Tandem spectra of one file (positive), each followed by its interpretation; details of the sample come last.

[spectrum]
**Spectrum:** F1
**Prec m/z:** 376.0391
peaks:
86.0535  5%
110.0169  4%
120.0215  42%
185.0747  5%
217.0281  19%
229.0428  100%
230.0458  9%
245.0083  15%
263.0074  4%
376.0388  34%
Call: Ranked ion formulas (unconfirmed): C16H11FN3O5S+ (score 0.42, explains 100%). Retention 2.6 min.

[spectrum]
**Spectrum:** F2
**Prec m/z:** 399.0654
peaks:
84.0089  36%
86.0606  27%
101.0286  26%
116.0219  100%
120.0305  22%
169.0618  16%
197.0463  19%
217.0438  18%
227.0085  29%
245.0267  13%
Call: Low-mass fragments fit 86.0606 C4H8NO+, 84.0089 C3H2NO2+. Retention 2.7 min.

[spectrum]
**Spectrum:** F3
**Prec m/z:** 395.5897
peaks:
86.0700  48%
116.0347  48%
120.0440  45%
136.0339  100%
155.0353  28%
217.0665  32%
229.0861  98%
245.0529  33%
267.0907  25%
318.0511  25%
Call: Low-mass fragments fit 116.0347 C4H6NO3+, 86.0700 C3H8N3+. Retention 2.7 min.

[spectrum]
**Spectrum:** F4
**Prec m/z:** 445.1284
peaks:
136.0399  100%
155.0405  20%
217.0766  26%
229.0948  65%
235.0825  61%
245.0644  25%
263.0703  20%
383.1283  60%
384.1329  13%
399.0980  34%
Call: Ranked ion formulas (unconfirmed): C18H25N2O9S+ (score 0.08, explains 93%). Retention 2.8 min.

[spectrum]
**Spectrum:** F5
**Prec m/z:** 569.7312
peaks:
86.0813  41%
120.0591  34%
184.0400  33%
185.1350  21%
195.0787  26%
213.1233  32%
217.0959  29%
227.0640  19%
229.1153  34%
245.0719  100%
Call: Unassigned. Retention 2.8 min.

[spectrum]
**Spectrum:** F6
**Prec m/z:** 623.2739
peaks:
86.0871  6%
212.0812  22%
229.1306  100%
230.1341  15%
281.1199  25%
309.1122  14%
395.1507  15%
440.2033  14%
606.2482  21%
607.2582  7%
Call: Mass differences fit NH3 to 606.2482. Ranked ion formulas (unconfirmed): C29H43N4O9S+ (score 0.11, explains 93%). Retention 2.9 min.

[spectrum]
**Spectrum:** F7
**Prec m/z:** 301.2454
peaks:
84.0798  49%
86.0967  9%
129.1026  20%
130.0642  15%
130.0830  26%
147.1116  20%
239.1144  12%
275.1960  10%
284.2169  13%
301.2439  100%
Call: Low-mass fragments fit 147.1116 C6H15N2O2+, 86.0967 C5H12N+, 84.0798 C5H10N+. Commonly read as 84.0798 (lysine or pipecolate immonium), though other structures fit. Retention 3.0 min.

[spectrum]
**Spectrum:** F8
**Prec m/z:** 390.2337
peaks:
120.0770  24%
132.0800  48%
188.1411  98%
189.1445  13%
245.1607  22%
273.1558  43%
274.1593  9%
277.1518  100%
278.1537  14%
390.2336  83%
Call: No confident match or formula. Retention 3.0 min.

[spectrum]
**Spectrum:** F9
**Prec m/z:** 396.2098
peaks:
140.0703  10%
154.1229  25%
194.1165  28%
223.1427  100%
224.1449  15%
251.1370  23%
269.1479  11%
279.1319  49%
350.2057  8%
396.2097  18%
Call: Likely formula C19H29N3O6 ([M+H]+, ion C19H30N3O6+). Class: Carboxylic acids and derivatives. (p = 0.76). Retention 3.0 min.
Fragment ions: 396.2097: precursor; 350.2057: C18H28N3O4+; 279.1319: C14H19N2O4+; 269.1479: C13H21N2O4+; 251.1370: C13H19N2O3+; 223.1427: C12H19N2O2+; 194.1165: C11H16NO2+; 154.1229: C9H16NO+; 140.0703: C7H10NO2+

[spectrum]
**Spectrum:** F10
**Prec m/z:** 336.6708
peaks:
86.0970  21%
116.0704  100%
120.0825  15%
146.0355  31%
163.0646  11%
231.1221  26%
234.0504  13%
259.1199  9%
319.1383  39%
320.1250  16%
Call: Low-mass fragments fit 116.0704 C5H10NO2+, 86.0970 C5H12N+. Commonly read as 86.0970 (leucine or isoleucine immonium), though other structures fit. Retention 3.1 min.

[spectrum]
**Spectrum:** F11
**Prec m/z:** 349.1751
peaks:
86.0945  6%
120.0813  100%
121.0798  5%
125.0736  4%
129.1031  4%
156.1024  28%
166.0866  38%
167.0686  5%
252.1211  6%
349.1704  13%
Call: Likely formula C18H24N2O5 ([M+H]+, ion C18H25N2O5+). Class: Carboxylic acids and derivatives. (p = 0.84). Retention 3.1 min.
Fragment ions: 252.1211: C13H18NO4+; 166.0866: C9H12NO2+; 156.1024: C8H14NO2+; 120.0813: C8H10N+

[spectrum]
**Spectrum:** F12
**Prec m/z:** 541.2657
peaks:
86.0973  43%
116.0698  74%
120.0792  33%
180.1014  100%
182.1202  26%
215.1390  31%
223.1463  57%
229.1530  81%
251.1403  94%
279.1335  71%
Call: Low-mass fragments fit 116.0698 C5H10NO2+, 86.0973 C5H12N+. Commonly read as 86.0973 (leucine or isoleucine immonium), though other structures fit. Retention 3.1 min.

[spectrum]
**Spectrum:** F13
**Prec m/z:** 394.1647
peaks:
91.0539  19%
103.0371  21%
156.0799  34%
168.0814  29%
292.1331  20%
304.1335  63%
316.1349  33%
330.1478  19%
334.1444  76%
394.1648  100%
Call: Tentative composition C23H24NO5+. (p = 0.68). Retention 3.2 min.
Fragment ions: 394.1648: precursor; 334.1444: C21H20NO3+; 330.1478: C22H20NO2+; 316.1349: C21H18NO2+; 304.1335: C20H18NO2+; 292.1331: C19H18NO2+; 168.0814: C12H10N+; 156.0799: C11H10N+; 91.0539: C7H7+

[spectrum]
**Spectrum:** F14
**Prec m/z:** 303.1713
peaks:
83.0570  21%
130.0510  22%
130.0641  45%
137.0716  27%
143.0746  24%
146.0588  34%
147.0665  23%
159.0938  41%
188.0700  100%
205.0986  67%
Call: Likely formula C17H22N2O3 ([M+H]+, ion C17H23N2O3+). Retention 3.2 min.

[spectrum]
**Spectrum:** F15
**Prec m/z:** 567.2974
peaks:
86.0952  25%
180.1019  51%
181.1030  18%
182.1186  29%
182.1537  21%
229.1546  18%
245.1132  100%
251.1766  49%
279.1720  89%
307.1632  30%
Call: Low-mass fragments fit 86.0952 C5H12N+. Commonly read as 86.0952 (leucine or isoleucine immonium), though other structures fit. Retention 3.2 min.

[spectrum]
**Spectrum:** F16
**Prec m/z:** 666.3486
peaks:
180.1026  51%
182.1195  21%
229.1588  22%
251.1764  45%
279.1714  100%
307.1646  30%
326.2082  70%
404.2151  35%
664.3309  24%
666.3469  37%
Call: Tentative composition C35H48N5O8+. (p = 0.61). Retention 3.2 min.
Fragment ions: 666.3469: precursor; 326.2082: C16H28N3O4+; 307.1646: C16H23N2O4+; 279.1714: C15H23N2O3+; 251.1764: C14H23N2O2+; 229.1588: C16H21O+; 180.1026: C10H14NO2+

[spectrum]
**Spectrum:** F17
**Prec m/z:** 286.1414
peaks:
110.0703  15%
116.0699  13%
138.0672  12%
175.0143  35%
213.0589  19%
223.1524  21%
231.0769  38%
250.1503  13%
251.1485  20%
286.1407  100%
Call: The ion is C15H21NNaO3+. Another ion of the same compound would help confirm this. Retention 3.3 min.

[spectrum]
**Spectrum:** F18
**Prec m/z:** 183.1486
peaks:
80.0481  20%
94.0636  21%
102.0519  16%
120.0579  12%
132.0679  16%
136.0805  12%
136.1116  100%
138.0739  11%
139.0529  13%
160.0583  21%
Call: Tentative composition C10H19N2O+. Retention 3.3 min.

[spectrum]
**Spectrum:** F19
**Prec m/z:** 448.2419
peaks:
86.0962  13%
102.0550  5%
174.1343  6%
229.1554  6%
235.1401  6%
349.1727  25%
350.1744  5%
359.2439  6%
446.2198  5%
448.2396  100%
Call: Likely formula C21H35N3O6 ([M+Na]+, ion C21H35N3NaO6+). Another ion of the same compound would help confirm this. (p = 0.72). Retention 3.3 min.
Fragment ions: 448.2396: precursor; 359.2439: C19H35O6+; 349.1727: C16H26N2NaO5+; 235.1401: C11H20N2NaO2+; 102.0550: C4H8NO2+; 86.0962: C5H12N+

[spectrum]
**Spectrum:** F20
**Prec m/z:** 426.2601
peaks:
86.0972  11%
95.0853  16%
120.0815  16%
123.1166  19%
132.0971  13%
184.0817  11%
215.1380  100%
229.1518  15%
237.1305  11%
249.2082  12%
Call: Likely formula C21H35N3O6 ([M+H]+, ion C21H36N3O6+). This scan alone may not settle the call. (p = 0.72). Retention 3.3 min.
Fragment ions: 249.2082: C16H27NO+•; 215.1380: C10H19N2O3+; 184.0817: C5H14NO6+; 123.1166: C9H15+; 120.0815: C8H10N+; 95.0853: C7H11+; 86.0972: C5H12N+

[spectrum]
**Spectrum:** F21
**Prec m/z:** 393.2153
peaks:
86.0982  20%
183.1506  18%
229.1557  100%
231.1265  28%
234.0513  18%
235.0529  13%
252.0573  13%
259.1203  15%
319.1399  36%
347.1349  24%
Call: No confident match or formula. Retention 3.3 min.

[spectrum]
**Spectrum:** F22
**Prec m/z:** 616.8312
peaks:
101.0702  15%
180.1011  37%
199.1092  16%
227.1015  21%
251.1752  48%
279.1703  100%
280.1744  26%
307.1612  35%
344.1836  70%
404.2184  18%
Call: Low-mass fragments fit 101.0702 C4H9N2O+. Retention 3.3 min.

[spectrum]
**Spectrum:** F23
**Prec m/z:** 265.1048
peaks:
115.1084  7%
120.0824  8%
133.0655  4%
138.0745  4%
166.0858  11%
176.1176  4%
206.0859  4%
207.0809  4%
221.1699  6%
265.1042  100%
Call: Not annotated. Retention 3.4 min.

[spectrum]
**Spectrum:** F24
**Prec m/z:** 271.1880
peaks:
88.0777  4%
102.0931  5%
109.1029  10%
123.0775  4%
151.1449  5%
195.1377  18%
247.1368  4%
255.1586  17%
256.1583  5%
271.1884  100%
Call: Unassigned. Retention 3.4 min.

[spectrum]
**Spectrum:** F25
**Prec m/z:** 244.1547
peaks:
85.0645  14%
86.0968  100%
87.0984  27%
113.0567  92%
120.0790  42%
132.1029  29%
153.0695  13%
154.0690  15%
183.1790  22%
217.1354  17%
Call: The ion is C12H22NO4+. Much of the strong signal is not assigned to this ion. Retention 3.4 min.

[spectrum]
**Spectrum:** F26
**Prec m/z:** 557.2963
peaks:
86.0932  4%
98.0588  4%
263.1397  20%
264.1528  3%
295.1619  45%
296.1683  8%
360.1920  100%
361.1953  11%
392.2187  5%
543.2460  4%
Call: Likely formula C29H40N4O7 ([M+H]+, ion C29H41N4O7+). (p = 0.78). Retention 3.4 min.
Fragment ions: 360.1920: C19H26N3O4+; 295.1619: C10H23N4O6+; 263.1397: C14H19N2O3+

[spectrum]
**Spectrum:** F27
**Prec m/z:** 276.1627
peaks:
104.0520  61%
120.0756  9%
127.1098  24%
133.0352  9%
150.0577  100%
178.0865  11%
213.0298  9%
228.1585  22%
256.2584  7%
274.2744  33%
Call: Likely Met-C8:0, CCCCCCCC(=O)NC(CCSC)C(=O)O or a close isomer (C13H25NO3S, [M+H]+). This scan alone may not settle the call. (p = 0.70). Retention 3.5 min.
Fragment ions: 228.1585: C12H22NO3+; 150.0577: C5H12NO2S+; 104.0520: C4H10NS+
Structure candidates for C13H25NO3S [M+H]+, most likely first: Met-C8:0, CCCCCCCC(=O)NC(CCSC)C(=O)O, p=35%; something else, p=65%

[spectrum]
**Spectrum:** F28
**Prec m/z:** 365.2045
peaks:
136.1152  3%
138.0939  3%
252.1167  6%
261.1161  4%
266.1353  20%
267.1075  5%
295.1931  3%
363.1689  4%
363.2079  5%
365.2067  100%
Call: Tentative composition C17H30N2NaO5+. Another ion of the same compound would help confirm this. Retention 3.5 min.

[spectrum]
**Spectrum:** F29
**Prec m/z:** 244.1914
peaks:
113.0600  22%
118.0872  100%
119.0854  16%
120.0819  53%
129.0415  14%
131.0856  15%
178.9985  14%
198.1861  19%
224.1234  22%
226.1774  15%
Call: Likely formula C13H25NO3 ([M+H]+, ion C13H26NO3+). (p = 0.81). Retention 3.5 min.
Fragment ions: 198.1861: C12H24NO+; 131.0856: C10H11+; 120.0819: C8H10N+; 119.0854: C9H11+; 118.0872: C5H12NO2+; 113.0600: C6H9O2+

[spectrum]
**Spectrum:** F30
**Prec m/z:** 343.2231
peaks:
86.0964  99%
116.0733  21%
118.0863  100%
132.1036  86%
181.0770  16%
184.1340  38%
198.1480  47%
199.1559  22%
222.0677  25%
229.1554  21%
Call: Tentative composition C17H31N2O5+. (p = 0.58). Retention 3.5 min.
Fragment ions: 229.1554: C11H21N2O3+; 198.1480: C11H20NO2+; 184.1340: C10H18NO2+; 181.0770: C12H9N2+; 118.0863: C5H12NO2+; 86.0964: C5H12N+

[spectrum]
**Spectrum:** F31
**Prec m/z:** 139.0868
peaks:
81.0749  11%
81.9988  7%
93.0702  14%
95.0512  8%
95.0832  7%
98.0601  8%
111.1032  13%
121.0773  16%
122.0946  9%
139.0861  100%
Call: The ion is C7H11N2O+. Retention 3.5 min.

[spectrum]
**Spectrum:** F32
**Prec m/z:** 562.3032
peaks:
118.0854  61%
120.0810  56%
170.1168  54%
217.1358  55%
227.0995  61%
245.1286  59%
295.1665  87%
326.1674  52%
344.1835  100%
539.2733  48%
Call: Low-mass fragments fit 120.0810 C8H10N+, 118.0854 C5H12NO2+. Commonly read as 120.0810 (phenylalanine immonium), though other structures fit. Retention 3.5 min.

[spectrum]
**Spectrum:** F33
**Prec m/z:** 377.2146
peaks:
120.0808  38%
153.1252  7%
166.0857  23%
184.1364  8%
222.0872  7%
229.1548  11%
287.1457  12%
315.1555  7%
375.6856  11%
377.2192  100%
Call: Low-mass fragments fit 120.0808 C8H10N+. Commonly read as 120.0808 (phenylalanine immonium), though other structures fit. Retention 3.6 min.

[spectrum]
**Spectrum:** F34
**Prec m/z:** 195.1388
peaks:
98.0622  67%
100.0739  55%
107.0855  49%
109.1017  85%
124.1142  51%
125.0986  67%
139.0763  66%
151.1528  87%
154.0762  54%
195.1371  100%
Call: Mass differences fit C4H8 to 139.0763. Low-mass fragments fit 139.0763 C8H11O2+, 109.1017 C8H13+, 107.0855 C8H11+. Retention 3.7 min.

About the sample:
Species named by the depositors: Homo sapiens
Instrument: maXis
Sample: extract: SPE, 100% methanol elution; method: C18 reverse phase, positive ESI, maXis Impact HD; material: culture supernatant; setting: anaerobic; strain: Bifidobacterium adolescentis L2-32; medium: tryptic soy broth
Title: HMP cultures full set
Tags: bacteria, cultures, gut
